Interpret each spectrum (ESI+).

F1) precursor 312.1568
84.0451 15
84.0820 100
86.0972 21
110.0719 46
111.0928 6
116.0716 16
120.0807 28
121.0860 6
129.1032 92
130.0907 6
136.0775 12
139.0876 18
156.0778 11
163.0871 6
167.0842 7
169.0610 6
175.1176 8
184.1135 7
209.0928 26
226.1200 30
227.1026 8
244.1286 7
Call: Best ion formula, uncertain: C14H22N3O5+. This ion alone may not settle the call. Estimated probability 0.53. Retention 186 s.
Annotated peaks: 227.1026: C10H15N2O4+ (C4H7NO lost); 226.1200: C10H16N3O3+ (C4H6O2 lost); 209.0928: C10H13N2O3+; 184.1135: C13H14N+; 169.0610: C7H9N2O3+; 163.0871: C9H11N2O+; 156.0778: C6H10N3O2+; 139.0876: C7H11N2O+; 116.0716: C5H10NO2+; 111.0928: C6H11N2+; 110.0719: C5H8N3+; 86.0972: C5H12N+; 84.0820: C5H10N+; 84.0451: C4H6NO+

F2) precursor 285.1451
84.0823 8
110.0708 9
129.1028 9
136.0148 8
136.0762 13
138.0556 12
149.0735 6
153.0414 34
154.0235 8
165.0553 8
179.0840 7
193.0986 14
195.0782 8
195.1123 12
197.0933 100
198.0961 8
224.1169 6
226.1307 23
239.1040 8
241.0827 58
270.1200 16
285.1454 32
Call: Likely Palythene, CC=CNC1=C(OC)C(=NCC(=O)O)CC(O)(CO)C1 (C13H20N2O5, [M+H]+). Estimated probability 0.87. Retention 78 s.
Annotated peaks: 285.1454: C13H21N2O5+ (precursor); 241.0827: C10H13N2O5+ (C3H8 lost); 239.1040: C11H15N2O4+ (C2H6O lost); 226.1307: C11H18N2O3+•; 197.0933: C9H13N2O3+ (C4H8O2 lost); 195.0782: C9H11N2O3+ (C4H10O2 lost); 193.0986: C10H13N2O2+ (C3H8O3 lost); 165.0553: C9H9O3+; 138.0556: C7H8NO2+; 136.0762: C8H10NO+
Chance of each structure for C13H20N2O5 [M+H]+: Palythene, CC=CNC1=C(OC)C(=NCC(=O)O)CC(O)(CO)C1, p=0.87; not listed, p=0.13

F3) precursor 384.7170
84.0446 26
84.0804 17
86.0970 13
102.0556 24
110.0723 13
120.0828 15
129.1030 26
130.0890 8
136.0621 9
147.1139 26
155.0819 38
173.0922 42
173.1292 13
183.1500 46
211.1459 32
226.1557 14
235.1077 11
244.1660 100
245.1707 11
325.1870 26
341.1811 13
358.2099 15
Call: Small ions: 102.0556 C4H8NO2+, 86.0970 C5H12N+, 84.0804 C5H10N+, 84.0446 C4H6NO+. Possible markers: 84.0804 (lysine or pipecolate immonium), 84.0446 (glutamate or glutamine fragment). No formula scored well. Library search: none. Retention 181 s.

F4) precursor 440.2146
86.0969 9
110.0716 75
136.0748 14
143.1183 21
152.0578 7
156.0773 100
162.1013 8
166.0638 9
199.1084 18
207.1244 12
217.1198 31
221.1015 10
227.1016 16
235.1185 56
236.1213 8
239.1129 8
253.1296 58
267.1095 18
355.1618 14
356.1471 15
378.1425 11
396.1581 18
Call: Small ions: 86.0969 C5H12N+. No formula scored well. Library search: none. Retention 106 s.

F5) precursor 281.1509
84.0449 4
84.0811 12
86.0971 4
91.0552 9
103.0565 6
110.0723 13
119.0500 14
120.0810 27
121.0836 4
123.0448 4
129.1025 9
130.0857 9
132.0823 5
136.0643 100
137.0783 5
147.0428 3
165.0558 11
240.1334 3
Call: Best ion formula, uncertain: C14H21N2O4+. Estimated probability 0.54. Retention 104 s.
Annotated peaks: 165.0558: C9H9O3+; 136.0643: C7H8N2O+•; 132.0823: C9H10N+; 123.0448: C7H7O2+; 119.0500: C8H7O+; 91.0552: C7H7+; 84.0811: C5H10N+
Chance of each structure for C14H20N2O4 [M+H]+: 2-(5-aminopentanoylamino)-3-(4-hydroxyphenyl)propanoic acid, NCCCCC(=O)NC(Cc1ccc(O)cc1)C(=O)O, p=0.27; Val-Tyr, CC(C)C(N)C(=O)NC(Cc1ccc(O)cc1)C(=O)O, p=0.06; not listed, p=0.67

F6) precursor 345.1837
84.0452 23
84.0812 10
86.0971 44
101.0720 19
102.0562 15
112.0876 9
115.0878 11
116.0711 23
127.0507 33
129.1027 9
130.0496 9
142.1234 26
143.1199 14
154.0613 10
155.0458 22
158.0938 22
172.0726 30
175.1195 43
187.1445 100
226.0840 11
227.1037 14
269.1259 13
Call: Small ions: 127.0507 C5H7N2O2+, 116.0711 C5H10NO2+, 115.0878 C5H11N2O+, 102.0562 C4H8NO2+, 101.0720 C4H9N2O+, 86.0971 C5H12N+, 84.0812 C5H10N+, 84.0452 C4H6NO+. Possible markers: 86.0971 (leucine or isoleucine immonium), 84.0452 (glutamate or glutamine fragment). No formula scored well. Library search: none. Retention 69 s.

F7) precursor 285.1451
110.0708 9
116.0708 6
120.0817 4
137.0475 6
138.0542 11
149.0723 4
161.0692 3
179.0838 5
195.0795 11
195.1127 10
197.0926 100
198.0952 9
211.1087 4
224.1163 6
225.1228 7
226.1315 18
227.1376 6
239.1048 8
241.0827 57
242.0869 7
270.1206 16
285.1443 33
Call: Likely Palythene, CC=CNC1=C(OC)C(=NCC(=O)O)CC(O)(CO)C1 (C13H20N2O5, [M+H]+). Likely class: Carboxylic acids and derivatives. Estimated probability 0.88. Retention 83 s.
Annotated peaks: 285.1443: C13H21N2O5+ (precursor); 270.1206: C12H18N2O5+•; 241.0827: C10H13N2O5+ (C3H8 lost); 239.1048: C11H15N2O4+ (C2H6O lost); 226.1315: C11H18N2O3+•; 197.0926: C9H13N2O3+ (C4H8O2 lost); 195.1127: C10H15N2O2+ (C3H6O3 lost); 149.0723: C8H9N2O+; 116.0708: C5H10NO2+
Chance of each structure for C13H20N2O5 [M+H]+: Palythene, CC=CNC1=C(OC)C(=NCC(=O)O)CC(O)(CO)C1, p=0.88; not listed, p=0.12

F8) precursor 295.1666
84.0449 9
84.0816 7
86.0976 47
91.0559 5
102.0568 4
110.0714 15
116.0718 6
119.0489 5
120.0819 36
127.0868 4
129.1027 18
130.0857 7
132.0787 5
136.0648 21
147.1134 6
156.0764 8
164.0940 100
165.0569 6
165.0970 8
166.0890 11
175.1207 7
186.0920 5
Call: Likely formula C15H22N2O4 ([M+H]+, ion C15H23N2O4+). Retention 181 s.

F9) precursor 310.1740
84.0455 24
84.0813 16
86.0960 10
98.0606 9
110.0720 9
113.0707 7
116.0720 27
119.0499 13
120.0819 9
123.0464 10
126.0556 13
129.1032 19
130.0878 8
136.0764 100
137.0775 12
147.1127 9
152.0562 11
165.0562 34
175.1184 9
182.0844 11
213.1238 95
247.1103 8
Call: Small ions: 147.1127 C6H15N2O2+, 130.0878 C6H12NO2+, 116.0720 C5H10NO2+, 86.0960 C5H12N+, 84.0813 C5H10N+, 84.0455 C4H6NO+. Possible markers: 84.0813 (lysine or pipecolate immonium), 84.0455 (glutamate or glutamine fragment). No formula scored well. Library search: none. Retention 80 s.

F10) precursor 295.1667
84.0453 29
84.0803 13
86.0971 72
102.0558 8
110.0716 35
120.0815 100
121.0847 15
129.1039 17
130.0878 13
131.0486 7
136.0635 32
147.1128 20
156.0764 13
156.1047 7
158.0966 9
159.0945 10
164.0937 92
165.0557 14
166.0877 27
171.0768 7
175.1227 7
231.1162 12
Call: Likely H-Leu-Tyr-OH, CC(C)CC(N)C(=O)NC(Cc1ccc(O)cc1)C(=O)O or a close isomer (C15H22N2O4, [M+H]+). Estimated probability 0.73. Retention 179 s.
Annotated peaks: 175.1227: C11H15N2+; 171.0768: C7H11N2O3+; 166.0877: C9H12NO2+; 165.0557: C9H9O3+; 158.0966: C11H12N+; 147.1128: C6H15N2O2+; 136.0635: C7H8N2O+•; 130.0878: C6H12NO2+; 102.0558: C4H8NO2+; 86.0971: C5H12N+; 84.0803: C5H10N+; 84.0453: C4H6NO+
Chance of each structure for C15H22N2O4 [M+H]+: H-Leu-Tyr-OH, CC(C)CC(N)C(=O)NC(Cc1ccc(O)cc1)C(=O)O, p=0.11; 2-(6-aminohexanoylamino)-3-(4-hydroxyphenyl)propanoic acid, NCCCCCC(=O)NC(Cc1ccc(O)cc1)C(=O)O, p=0.05; not listed, p=0.84

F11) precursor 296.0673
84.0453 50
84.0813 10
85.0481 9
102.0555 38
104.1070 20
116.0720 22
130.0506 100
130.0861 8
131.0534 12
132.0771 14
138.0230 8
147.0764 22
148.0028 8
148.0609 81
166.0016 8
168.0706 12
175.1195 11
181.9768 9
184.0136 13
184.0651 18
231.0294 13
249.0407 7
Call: [M+K]+ of C8H20NO6P; best candidate, uncertain: Glycero-3-phosphocholine, C[N+](C)(C)CCOP(=O)([O-])OCC(O)CO. This ion alone may not settle the call. Estimated probability 0.69. Retention 38 s.
Annotated peaks: 130.0861: C6H12NO2+; 130.0506: C5H8NO3+; 116.0720: C5H10NO2+; 104.1070: C5H14NO+; 102.0555: C4H8NO2+; 84.0813: C5H10N+; 84.0453: C4H6NO+

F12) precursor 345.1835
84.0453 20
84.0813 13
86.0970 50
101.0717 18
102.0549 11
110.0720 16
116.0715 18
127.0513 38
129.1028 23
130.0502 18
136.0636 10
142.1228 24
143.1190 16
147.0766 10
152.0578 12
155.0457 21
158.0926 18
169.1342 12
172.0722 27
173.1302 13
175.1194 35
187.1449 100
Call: Small ions: 158.0926 C6H12N3O2+, 155.0457 C6H7N2O3+, 147.0766 C5H11N2O3+, 143.1190 C7H15N2O+, 130.0502 C5H8NO3+, 116.0715 C5H10NO2+, 102.0549 C4H8NO2+, 101.0717 C4H9N2O+, 86.0970 C5H12N+, 84.0813 C5H10N+, 84.0453 C4H6NO+. Possible markers: 86.0970 (leucine or isoleucine immonium), 84.0453 (glutamate or glutamine fragment). No formula scored well. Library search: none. Retention 68 s.

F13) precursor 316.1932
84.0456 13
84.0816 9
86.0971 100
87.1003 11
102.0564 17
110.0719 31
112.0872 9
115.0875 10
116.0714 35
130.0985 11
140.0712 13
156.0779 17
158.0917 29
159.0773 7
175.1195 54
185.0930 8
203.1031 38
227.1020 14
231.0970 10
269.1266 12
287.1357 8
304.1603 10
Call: Small ions: 116.0714 C5H10NO2+, 115.0875 C5H11N2O+, 102.0564 C4H8NO2+, 86.0971 C5H12N+, 84.0816 C5H10N+, 84.0456 C4H6NO+. Possible markers: 86.0971 (leucine or isoleucine immonium). No formula scored well. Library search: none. Retention 179 s.

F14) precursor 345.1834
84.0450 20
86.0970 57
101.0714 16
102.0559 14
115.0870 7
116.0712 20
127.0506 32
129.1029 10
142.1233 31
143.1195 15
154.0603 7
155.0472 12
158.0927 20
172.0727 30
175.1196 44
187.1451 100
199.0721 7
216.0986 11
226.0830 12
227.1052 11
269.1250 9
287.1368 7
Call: Small ions: 143.1195 C7H15N2O+, 127.0506 C5H7N2O2+, 116.0712 C5H10NO2+, 115.0870 C5H11N2O+, 102.0559 C4H8NO2+, 101.0714 C4H9N2O+, 86.0970 C5H12N+, 84.0450 C4H6NO+. Possible markers: 86.0970 (leucine or isoleucine immonium), 84.0450 (glutamate or glutamine fragment). No formula scored well. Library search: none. Retention 71 s.

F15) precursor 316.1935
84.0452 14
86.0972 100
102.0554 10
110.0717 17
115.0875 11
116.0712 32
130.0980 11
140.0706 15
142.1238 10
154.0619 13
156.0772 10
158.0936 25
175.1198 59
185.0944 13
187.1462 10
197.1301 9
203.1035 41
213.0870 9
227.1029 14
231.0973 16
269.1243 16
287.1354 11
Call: Small ions: 142.1238 C8H16NO+, 116.0712 C5H10NO2+, 115.0875 C5H11N2O+, 102.0554 C4H8NO2+, 86.0972 C5H12N+, 84.0452 C4H6NO+. Possible markers: 86.0972 (leucine or isoleucine immonium). No formula scored well. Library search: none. Retention 182 s.

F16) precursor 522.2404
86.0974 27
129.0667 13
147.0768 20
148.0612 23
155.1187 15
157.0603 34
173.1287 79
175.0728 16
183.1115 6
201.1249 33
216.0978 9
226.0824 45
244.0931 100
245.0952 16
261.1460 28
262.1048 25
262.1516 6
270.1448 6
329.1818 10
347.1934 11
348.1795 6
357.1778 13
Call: Small ions: 147.0768 C5H11N2O3+, 86.0974 C5H12N+. Possible markers: 86.0974 (leucine or isoleucine immonium). No formula scored well. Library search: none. Retention 101 s.

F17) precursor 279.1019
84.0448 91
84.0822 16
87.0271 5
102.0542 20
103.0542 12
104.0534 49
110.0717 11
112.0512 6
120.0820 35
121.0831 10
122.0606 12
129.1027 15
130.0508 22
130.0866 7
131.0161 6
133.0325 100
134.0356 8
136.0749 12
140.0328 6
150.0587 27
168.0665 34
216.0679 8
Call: Likely gamma-Glutamylmethionine, CSCCC(NC(=O)CCC(N)C(=O)O)C(=O)O (C10H18N2O5S, [M+H]+). Likely class: Carboxylic acids and derivatives. Estimated probability 0.77. Retention 78 s.
Annotated peaks: 168.0665: C8H10NO3+; 150.0587: C5H12NO2S+ (*NC(CCSC)C(=O)O); 133.0325: C5H9O2S+ (*C(CCSC)C(=O)O); 131.0161: C5H7O2S+; 130.0866: C6H12NO2+; 130.0508: C5H8NO3+ (*C(=O)CCC(N)C(=O)O); 122.0606: C7H8NO+; 104.0534: C4H10NS+; 103.0542: C8H7+; 87.0271: C4H7S+; 84.0822: C5H10N+; 84.0448: C4H6NO+
Chance of each structure for C10H18N2O5S [M+H]+: gamma-Glutamylmethionine, CSCCC(NC(=O)CCC(N)C(=O)O)C(=O)O, p=0.77; not listed, p=0.23

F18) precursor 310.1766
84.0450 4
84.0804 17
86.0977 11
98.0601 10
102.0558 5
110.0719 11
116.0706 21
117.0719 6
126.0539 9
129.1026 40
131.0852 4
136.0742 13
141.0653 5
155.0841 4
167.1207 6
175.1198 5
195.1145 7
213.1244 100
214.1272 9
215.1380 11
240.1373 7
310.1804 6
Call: Tentatively Pro-Pro-Pro, O=C(O)C1CCCN1C(=O)C1CCCN1C(=O)C1CCCN1 or a related isomer (C15H23N3O4, [M+H]+). Estimated probability 0.65. Retention 67 s.
Annotated peaks: 310.1804: C15H24N3O4+ (precursor); 213.1244: C10H17N2O3+ (C5H7NO lost); 195.1145: C10H15N2O2+; 131.0852: C10H11+; 116.0706: C5H10NO2+; 110.0719: C5H8N3+; 102.0558: C4H8NO2+; 98.0601: C5H8NO+; 86.0977: C5H12N+; 84.0804: C5H10N+
Chance of each structure for C15H23N3O4 [M+H]+: Pro-Pro-Pro, O=C(O)C1CCCN1C(=O)C1CCCN1C(=O)C1CCCN1, p=0.65; not listed, p=0.35

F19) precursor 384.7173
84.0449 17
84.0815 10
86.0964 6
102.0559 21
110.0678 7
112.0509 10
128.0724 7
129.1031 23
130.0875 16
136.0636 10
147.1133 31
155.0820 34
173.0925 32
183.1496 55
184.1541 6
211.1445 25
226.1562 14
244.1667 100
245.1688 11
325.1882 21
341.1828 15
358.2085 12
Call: Small ions: 173.0925 C7H13N2O3+, 147.1133 C6H15N2O2+, 130.0875 C6H12NO2+, 102.0559 C4H8NO2+, 86.0964 C5H12N+, 84.0815 C5H10N+, 84.0449 C4H6NO+. Possible markers: 84.0449 (glutamate or glutamine fragment). No formula scored well. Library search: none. Retention 184 s.

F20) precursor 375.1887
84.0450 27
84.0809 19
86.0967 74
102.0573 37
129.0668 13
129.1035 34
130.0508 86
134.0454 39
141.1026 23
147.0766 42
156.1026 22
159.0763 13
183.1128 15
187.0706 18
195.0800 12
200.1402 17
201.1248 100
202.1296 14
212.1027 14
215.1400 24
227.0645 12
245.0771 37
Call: Likely formula C15H26N4O7 ([M+H]+, ion C15H27N4O7+). Estimated probability 0.87. Retention 71 s.
Annotated peaks: 245.0771: C9H13N2O6+; 227.0645: C4H11N4O7+; 215.1400: C10H19N2O3+; 212.1027: C9H14N3O3+; 201.1248: C9H17N2O3+; 200.1402: C9H18N3O2+; 183.1128: C9H15N2O2+; 159.0763: C6H11N2O3+; 156.1026: C8H14NO2+; 147.0766: C5H11N2O3+; 141.1026: C7H13N2O+; 134.0454: C4H8NO4+; 130.0508: C5H8NO3+; 129.0668: C5H9N2O2+; 86.0967: C5H12N+; 84.0809: C5H10N+; 84.0450: C4H6NO+

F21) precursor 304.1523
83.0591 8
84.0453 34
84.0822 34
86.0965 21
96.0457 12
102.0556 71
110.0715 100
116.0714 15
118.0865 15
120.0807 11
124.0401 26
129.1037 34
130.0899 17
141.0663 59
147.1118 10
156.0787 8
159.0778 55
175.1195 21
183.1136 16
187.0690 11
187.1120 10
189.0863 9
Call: Likely formula C12H21N3O6 ([M+H]+, ion C12H22N3O6+). Estimated probability 0.87. Retention 67 s.
Annotated peaks: 187.1120: C11H13N3+•; 183.1136: C9H15N2O2+; 159.0778: C6H11N2O3+; 141.0663: C6H9N2O2+; 124.0401: C6H6NO2+; 118.0865: C5H12NO2+; 116.0714: C5H10NO2+; 110.0715: C5H8N3+; 102.0556: C4H8NO2+; 96.0457: C5H6NO+; 86.0965: C5H12N+; 84.0822: C5H10N+; 84.0453: C4H6NO+
Chance of each structure for C12H21N3O6 [M+H]+: Gly-Glu-Val, CC(C)C(NC(=O)C(CCC(=O)O)NC(=O)CN)C(=O)O, p=0.23; not listed, p=0.77

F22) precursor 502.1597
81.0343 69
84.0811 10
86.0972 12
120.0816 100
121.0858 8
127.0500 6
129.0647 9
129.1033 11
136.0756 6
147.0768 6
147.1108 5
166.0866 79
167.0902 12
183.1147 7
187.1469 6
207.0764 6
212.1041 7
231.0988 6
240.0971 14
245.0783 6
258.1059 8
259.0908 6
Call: Small ions: 147.0768 C5H11N2O3+, 86.0972 C5H12N+, 84.0811 C5H10N+, 81.0343 C5H5O+. No formula scored well. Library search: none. Retention 86 s.

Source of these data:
Organism or sample type: Kyphosus
Acquired on: maXis
Sample metadata: material: gut digesta; extract: 50% MeOH/H2O; method: polar C18, ESI positive, DDA, maXis HD; gut section: pyloric caeca
Dataset: Fishgut Samples from Kona June 2019
Keywords: fish, gut, GI tract, pyloric caecum, stomach
